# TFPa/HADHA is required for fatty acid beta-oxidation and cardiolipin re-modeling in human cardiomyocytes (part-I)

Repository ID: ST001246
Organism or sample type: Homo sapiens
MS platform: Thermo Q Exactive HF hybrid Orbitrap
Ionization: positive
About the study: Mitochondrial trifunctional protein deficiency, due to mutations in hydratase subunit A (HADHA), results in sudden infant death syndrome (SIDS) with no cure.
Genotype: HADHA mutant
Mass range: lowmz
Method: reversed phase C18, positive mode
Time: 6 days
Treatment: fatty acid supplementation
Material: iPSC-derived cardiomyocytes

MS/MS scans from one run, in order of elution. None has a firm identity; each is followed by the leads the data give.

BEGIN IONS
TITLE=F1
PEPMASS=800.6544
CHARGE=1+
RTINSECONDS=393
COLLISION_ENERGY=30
81.070 4 C6H9+
86.096 9 C5H12N+
125.000 5 C2H6O4P+
184.073 100 C5H15NO4P+
659.588 32
800.657 6 C46H91NO7P+ precursor
END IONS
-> Probably PC O-38:2, C46H90NO7P, as [M+H]+. The spectrum may be mixed.

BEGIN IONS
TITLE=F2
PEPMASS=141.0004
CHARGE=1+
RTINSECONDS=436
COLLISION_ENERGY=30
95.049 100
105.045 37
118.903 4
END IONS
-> Composition C6H5O2S+; not identified further. A better scan would help confirm this. Much of the strong signal is not assigned to this ion.

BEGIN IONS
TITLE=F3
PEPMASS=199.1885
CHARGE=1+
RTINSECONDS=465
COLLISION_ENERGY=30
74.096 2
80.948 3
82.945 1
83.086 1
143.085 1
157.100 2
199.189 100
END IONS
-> Low-mass fragments fit 74.096 C4H12N+. No confident formula. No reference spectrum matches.

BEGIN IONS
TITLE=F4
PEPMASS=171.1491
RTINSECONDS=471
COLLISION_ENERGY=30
72.044 34 C3H6NO+ loss of C6H13N
83.085 8 C6H11+ loss of C3H8N2O
87.066 3
89.071 57 C3H9N2O+ loss of C6H10
171.149 100 C9H19N2O+ precursor
END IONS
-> Likely formula C9H18N2O ([M+H]+, ion C9H19N2O+).
Structure candidates for C9H18N2O [M+H]+, most likely first: 3-Cyclohexyl-1,1-dimethylurea, CN(C)C(=O)NC1CCCCC1 0.14 | not listed 0.86

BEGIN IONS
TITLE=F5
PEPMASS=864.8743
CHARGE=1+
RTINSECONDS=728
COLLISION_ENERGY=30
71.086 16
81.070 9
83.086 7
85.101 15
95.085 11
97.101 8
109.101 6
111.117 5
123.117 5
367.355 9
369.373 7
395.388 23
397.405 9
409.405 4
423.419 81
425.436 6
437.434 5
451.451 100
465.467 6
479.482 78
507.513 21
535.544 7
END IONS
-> Low-mass fragments fit 111.117 C8H15+, 109.101 C8H13+, 97.101 C7H13+, 95.085 C7H11+, 85.101 C6H13+, 83.086 C6H11+, 81.070 C6H9+, 71.086 C5H11+. No confident formula. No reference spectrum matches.
